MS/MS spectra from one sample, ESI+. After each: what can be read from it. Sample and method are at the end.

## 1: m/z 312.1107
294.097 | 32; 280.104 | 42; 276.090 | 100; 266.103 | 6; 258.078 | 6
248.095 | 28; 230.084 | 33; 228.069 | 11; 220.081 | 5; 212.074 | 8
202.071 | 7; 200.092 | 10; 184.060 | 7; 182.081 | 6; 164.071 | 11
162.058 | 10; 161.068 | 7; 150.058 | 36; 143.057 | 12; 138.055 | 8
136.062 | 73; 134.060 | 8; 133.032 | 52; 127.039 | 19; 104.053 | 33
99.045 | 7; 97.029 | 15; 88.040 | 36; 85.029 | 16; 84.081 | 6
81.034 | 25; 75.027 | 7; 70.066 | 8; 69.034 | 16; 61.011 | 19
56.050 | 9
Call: Tentative composition C11H22NO7S+. This spectrum alone may not be enough to confirm it. (p = 0.56). Retention 21 s.
Annotated peaks: 276.090 = C11H18NO5S+ (2 H2O lost) | 248.095 = C10H18NO4S+ (CH2O2 + H2O lost) | 230.084 = C10H16NO3S+ (CH6O4 lost) | 228.069 = C10H14NO3S+ (CH8O4 lost) | 220.081 = C8H14NO6+ (C3H8OS lost) | 212.074 = C10H14NO2S+ (CH8O5 lost) | 202.071 = C8H12NO5+ (C3H10O2S lost) | 200.092 = C9H14NO4+ (C2H8O3S lost) | 182.081 = C9H12NO3+ (C2H10O4S lost) | 164.071 = C9H10NO2+ (C2H12O5S lost) | 150.058 = C5H12NO2S+ (C6H10O5 lost) | 138.055 = C7H8NO2+ (C4H14O5S lost) | 134.060 = C8H8NO+ (C3H14O6S lost) | 133.032 = C5H9O2S+ (C6H13NO5 lost) | 127.039 = C6H7O3+ (C5H15NO4S lost) | 104.053 = C4H10NS+ | 99.045 = C5H7O2+ | 97.029 = C5H5O2+ | 88.040 = C3H6NO2+ | 85.029 = C4H5O2+ | 84.081 = C5H10N+ | 81.034 = C5H5O+ | 75.027 = C3H7S+ | 70.066 = C4H8N+ | 69.034 = C4H5O+ | 61.011 = C2H5S+ | 56.050 = C3H6N+

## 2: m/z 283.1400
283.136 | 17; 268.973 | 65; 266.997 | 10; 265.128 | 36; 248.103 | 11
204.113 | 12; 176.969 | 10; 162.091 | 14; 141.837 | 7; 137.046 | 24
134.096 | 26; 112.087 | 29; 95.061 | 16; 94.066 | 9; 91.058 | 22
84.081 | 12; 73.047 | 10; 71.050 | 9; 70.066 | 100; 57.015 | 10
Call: Mass differences fit H2O + NH3 to 248.103. Small ions: 162.091 C10H12NO+, 137.046 C5H5N4O+, 134.096 C9H12N+, 112.087 C5H10N3+, 95.061 C5H7N2+, 94.066 C6H8N+, 84.081 C5H10N+, 71.050 C4H7O+, 70.066 C4H8N+. Commonly read as 70.066 (proline immonium), though other structures fit. Retention 24 s.

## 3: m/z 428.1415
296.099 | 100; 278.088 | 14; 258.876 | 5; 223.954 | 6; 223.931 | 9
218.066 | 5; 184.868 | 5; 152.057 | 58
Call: C16H22N5O9+; most likely C16H21N5O9 as [M+H]+. No structure assigned. (p = 0.86). Retention 24 s.
Annotated peaks: 218.066 = C8H12NO6+ | 152.057 = C5H6N5O+

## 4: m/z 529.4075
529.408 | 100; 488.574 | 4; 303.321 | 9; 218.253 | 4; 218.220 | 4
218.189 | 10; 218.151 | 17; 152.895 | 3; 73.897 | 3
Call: Composition C28H58NaO7+; not identified further. This ion alone may not settle the call. Retention 383 s.

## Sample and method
The study covers: Botrytis cinerea, Bacillus subtilis
MS platform: Q Exactive HF
Preparation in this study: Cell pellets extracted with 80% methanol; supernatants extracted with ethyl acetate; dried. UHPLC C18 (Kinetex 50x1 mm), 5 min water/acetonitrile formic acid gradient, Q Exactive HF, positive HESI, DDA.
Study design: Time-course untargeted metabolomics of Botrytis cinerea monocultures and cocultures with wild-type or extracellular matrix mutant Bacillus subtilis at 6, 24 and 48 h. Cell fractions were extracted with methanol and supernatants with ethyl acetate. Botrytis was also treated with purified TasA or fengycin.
Method: C18 LC-MS positive mode, Q Exactive HF, DDA
Project: Botrytis-Bacillus - Interaction
Keywords: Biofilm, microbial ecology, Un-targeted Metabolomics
